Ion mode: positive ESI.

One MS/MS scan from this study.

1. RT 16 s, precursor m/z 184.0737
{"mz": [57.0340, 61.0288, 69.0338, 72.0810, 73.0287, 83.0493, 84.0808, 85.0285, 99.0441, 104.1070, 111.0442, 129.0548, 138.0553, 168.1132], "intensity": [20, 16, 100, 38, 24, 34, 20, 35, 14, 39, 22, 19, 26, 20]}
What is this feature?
Losses from the precursor: HPO3 to 104.1070. Small ions: 104.1070 C5H14NO+, 85.0285 C4H5O2+, 83.0493 C5H7O+, 72.0810 C4H10N+, 69.0338 C4H5O+. Often a marker: 104.1070 (choline); isomers are possible. Formula candidates: C5H15NO4P+ (score 0.09, explains 67%). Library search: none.
